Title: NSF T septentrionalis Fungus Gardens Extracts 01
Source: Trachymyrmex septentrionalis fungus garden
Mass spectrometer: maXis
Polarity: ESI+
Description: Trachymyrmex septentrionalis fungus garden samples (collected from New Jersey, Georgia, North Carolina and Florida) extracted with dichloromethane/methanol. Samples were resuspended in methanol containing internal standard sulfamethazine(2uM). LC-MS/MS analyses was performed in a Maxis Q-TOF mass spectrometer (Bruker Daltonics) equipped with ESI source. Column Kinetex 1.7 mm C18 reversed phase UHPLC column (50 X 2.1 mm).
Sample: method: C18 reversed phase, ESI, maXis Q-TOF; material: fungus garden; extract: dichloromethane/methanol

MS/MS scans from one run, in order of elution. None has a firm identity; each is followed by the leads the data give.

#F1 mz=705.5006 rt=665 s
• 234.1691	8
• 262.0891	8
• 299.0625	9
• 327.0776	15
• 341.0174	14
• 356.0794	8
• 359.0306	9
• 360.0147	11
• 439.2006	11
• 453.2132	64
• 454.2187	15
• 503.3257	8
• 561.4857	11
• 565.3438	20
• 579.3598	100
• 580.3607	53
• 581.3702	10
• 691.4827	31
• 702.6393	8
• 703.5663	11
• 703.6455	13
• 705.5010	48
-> Tentative composition C45H70O4P+. This scan alone may not settle the call.

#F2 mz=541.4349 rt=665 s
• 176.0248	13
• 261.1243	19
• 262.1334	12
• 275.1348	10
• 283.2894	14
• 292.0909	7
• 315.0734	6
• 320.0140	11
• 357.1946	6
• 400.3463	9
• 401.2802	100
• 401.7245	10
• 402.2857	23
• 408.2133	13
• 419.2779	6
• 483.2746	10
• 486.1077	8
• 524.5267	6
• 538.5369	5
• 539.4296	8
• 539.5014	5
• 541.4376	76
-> Tentative composition C30H63NaO4P+. This scan alone may not settle the call.

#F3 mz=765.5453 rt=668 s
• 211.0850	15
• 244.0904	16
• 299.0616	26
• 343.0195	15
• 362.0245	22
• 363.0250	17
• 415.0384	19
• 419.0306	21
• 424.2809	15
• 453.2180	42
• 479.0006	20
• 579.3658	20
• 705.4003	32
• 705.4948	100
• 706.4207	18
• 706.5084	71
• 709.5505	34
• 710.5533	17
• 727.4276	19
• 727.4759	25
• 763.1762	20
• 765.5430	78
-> Tentative composition C40H79NO10P+. What was isolated is the M+1 isotope of that ion.

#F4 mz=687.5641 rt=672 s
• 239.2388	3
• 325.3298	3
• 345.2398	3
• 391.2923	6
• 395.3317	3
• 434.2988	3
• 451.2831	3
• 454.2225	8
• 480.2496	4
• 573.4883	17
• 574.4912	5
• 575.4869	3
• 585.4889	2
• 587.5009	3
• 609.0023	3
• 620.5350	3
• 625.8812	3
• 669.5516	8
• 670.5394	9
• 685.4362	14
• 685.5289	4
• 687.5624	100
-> The ion is C40H76N2NaO5+. Another ion of the same compound would help confirm this.

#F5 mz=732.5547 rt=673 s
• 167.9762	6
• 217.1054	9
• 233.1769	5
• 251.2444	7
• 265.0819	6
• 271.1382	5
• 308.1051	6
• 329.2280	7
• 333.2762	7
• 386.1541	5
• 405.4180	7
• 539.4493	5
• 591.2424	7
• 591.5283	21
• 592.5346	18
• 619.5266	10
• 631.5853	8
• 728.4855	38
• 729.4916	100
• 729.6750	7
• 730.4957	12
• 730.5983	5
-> Tentative composition C40H79NO8P+. Much of the strong signal is not assigned to this ion.

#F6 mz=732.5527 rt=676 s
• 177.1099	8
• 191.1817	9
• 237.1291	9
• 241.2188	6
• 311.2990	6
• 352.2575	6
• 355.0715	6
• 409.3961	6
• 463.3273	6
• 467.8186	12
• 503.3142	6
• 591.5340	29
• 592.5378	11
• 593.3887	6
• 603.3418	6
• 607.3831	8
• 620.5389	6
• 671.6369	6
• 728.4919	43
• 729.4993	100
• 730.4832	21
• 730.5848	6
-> The ion is C40H79NO8P+. Much of the strong signal is not assigned to this ion.

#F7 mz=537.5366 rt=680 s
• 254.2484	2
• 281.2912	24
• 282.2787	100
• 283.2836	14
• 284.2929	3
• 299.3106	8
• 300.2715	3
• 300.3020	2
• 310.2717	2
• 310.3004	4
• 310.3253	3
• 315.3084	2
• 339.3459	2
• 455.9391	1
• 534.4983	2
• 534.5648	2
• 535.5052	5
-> C34H69N2O2+; most likely C34H68N2O2 as [M+H]+. No structure assigned. Likely class: Fatty Acyls. (p = 0.88).
Annotated peaks: 282.2787: C18H36NO+
Ranked candidates for C34H68N2O2 [M+H]+: N-[2-(hexadecanoylamino)ethyl]hexadecanamide, CCCCCCCCCCCCCCCC(=O)NCCNC(=O)CCCCCCCCCCCCCCC, p=59% | something else, p=41%

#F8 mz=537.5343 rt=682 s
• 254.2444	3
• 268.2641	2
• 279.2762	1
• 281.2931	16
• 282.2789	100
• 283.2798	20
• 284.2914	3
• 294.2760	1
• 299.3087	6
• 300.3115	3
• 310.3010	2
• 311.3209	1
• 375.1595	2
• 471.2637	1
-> Tentatively N-[2-(hexadecanoylamino)ethyl]hexadecanamide, CCCCCCCCCCCCCCCC(=O)NCCNC(=O)CCCCCCCCCCCCCCC or a related isomer (C34H68N2O2, [M+H]+). Likely class: Fatty Acyls. This scan alone may not settle the call. (p = 0.53).
Annotated peaks: 282.2789: C18H36NO+
Ranked candidates for C34H68N2O2 [M+H]+: N-[2-(hexadecanoylamino)ethyl]hexadecanamide, CCCCCCCCCCCCCCCC(=O)NCCNC(=O)CCCCCCCCCCCCCCC, p=53% | something else, p=47%

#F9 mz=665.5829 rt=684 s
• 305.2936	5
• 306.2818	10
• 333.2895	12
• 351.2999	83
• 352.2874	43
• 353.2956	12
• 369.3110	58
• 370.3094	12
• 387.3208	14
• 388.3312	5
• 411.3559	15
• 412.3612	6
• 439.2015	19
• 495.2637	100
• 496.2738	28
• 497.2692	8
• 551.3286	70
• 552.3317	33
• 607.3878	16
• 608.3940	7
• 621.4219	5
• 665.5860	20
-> Tentative composition C40H77N2O5+. This scan alone may not settle the call.

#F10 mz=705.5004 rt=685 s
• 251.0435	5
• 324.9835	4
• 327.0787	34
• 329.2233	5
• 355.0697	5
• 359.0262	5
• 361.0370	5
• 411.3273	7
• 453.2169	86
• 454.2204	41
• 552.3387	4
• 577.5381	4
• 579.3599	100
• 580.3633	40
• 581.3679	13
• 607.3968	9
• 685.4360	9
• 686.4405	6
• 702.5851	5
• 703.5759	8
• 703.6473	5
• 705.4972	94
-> Tentative composition C45H70O4P+. (p = 0.64).
Annotated peaks: 705.4972: precursor | 579.3599: C36H52O4P+ | 453.2169: C27H34O4P+ | 329.2233: C18H34O3P+
Ranked candidates for C45H69O4P [M+H]+: tris(4-nonylphenyl) phosphate, CCCCCCCCCc1ccc(OP(=O)(Oc2ccc(CCCCCCCCC)cc2)Oc2ccc(CCCCCCCCC)cc2)cc1, p=9% | tris(2-nonylphenyl) phosphate, CCCCCCCCCc1ccccc1OP(=O)(Oc1ccccc1CCCCCCCCC)Oc1ccccc1CCCCCCCCC, p=4% | something else, p=87%

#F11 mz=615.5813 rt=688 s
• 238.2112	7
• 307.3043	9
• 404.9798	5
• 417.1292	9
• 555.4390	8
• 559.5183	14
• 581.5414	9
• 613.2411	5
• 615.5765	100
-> Tentative composition C38H76N2NaO2+. Another ion of the same compound would help confirm this.

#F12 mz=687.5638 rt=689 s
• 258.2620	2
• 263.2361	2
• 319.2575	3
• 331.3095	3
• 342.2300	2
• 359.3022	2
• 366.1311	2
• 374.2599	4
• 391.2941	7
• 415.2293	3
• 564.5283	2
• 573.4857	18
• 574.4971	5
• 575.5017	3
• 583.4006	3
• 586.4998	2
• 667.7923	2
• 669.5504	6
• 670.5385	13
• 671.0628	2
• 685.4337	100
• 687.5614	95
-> Tentative composition C40H76N2NaO5+. Another ion of the same compound would help confirm this.

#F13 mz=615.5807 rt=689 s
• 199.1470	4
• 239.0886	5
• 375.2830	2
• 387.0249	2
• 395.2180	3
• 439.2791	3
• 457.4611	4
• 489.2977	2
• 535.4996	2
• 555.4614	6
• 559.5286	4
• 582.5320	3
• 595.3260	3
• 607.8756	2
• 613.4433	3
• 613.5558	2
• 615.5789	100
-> Tentative composition C38H76N2NaO2+. Another ion of the same compound would help confirm this.

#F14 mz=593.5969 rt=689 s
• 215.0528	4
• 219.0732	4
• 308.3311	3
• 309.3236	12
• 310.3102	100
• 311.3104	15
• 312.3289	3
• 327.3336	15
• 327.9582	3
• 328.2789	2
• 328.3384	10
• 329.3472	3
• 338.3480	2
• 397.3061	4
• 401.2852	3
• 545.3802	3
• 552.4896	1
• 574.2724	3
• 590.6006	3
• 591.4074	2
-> Tentatively CCCCCCCCCCCCCCCCCC(=O)NCCNC(=O)CCCCCCCCCCCCCCCCC or a related isomer (C38H76N2O2, [M+H]+). This scan alone may not settle the call. (p = 0.66).
Annotated peaks: 310.3102: C20H40NO+
Ranked candidates for C38H76N2O2 [M+H]+: CCCCCCCCCCCCCCCCCC(=O)NCCNC(=O)CCCCCCCCCCCCCCCCC, p=66% | something else, p=34%

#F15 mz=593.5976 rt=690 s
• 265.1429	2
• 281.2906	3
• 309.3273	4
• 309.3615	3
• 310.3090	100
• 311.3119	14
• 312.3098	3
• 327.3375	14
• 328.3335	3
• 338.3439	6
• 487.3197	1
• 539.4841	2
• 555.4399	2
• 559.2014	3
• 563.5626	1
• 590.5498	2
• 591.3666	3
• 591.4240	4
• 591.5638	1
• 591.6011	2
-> C38H77N2O2+; most likely C38H76N2O2 as [M+H]+. No structure assigned. This scan alone may not settle the call. (p = 0.74).
Annotated peaks: 327.3375: C20H43N2O+ | 310.3090: C20H40NO+ | 309.3273: C20H41N2+
Ranked candidates for C38H76N2O2 [M+H]+: CCCCCCCCCCCCCCCCCC(=O)NCCNC(=O)CCCCCCCCCCCCCCCCC, p=41% | CC(C)CCCCCCCCCCCCCCC(=O)NCCNC(=O)CCCCCCCCCCCCCCC(C)C, p=7% | something else, p=52%

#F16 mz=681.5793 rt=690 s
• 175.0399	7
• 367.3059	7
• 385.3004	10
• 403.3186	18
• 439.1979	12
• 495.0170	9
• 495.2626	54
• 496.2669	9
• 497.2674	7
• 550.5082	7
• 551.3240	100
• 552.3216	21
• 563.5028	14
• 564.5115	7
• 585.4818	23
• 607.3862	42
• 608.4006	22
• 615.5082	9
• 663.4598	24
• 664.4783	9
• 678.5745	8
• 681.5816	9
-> Tentative composition C40H77N2O6+. This scan alone may not settle the call. Much of the strong signal is not assigned to this ion.

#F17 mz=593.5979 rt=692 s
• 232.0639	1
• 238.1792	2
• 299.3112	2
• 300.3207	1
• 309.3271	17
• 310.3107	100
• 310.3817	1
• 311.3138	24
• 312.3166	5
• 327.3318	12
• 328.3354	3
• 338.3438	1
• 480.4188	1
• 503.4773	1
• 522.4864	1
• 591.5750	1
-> C38H77N2O2+; most likely C38H76N2O2 as [M+H]+. No structure assigned. This scan alone may not settle the call. (p = 0.81).
Annotated peaks: 310.3107: C20H40NO+ | 309.3271: C20H41N2+
Ranked candidates for C38H76N2O2 [M+H]+: CCCCCCCCCCCCCCCCCC(=O)NCCNC(=O)CCCCCCCCCCCCCCCCC, p=35% | CC(C)CCCCCCCCCCCCCCC(=O)NCCNC(=O)CCCCCCCCCCCCCCC(C)C, p=4% | something else, p=61%

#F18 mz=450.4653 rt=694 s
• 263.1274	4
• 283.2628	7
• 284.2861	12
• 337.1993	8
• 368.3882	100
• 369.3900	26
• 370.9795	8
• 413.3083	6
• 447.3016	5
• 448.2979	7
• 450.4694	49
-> C30H60NO+; most likely C30H59NO as [M+H]+. No structure assigned. Likely class: Fatty Acyls. This scan alone may not settle the call. (p = 0.75).
Annotated peaks: 450.4694: precursor | 368.3882: C24H50NO+

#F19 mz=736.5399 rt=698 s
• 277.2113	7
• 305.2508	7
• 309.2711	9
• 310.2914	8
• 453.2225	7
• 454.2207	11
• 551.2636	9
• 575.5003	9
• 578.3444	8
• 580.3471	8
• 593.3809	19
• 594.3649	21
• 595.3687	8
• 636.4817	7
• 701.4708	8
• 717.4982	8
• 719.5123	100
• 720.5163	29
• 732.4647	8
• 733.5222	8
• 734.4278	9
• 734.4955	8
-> Precursor loses NH3 to 719.5123.

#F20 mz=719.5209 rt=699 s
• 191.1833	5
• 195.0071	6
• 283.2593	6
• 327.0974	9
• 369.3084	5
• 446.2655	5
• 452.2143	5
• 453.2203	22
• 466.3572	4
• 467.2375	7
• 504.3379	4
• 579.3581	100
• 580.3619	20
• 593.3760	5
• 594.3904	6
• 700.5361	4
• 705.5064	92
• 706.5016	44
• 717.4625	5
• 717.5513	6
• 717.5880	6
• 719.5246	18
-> Tentative composition C39H76O9P+. This scan alone may not settle the call. Much of the strong signal is not assigned to this ion.

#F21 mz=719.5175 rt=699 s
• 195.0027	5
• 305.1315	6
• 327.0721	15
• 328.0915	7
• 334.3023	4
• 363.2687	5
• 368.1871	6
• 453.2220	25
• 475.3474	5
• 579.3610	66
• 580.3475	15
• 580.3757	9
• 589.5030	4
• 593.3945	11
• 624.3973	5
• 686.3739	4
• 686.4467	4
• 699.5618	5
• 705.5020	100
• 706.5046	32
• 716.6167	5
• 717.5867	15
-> Tentative composition C39H76O9P+. This scan alone may not settle the call.

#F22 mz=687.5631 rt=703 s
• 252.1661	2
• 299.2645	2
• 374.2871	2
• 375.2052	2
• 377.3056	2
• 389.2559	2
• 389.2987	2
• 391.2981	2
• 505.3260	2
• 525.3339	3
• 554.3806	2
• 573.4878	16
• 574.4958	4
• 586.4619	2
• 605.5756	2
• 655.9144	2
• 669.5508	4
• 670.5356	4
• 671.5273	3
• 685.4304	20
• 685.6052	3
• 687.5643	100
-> Tentative composition C40H76N2NaO5+. Another ion of the same compound would help confirm this.
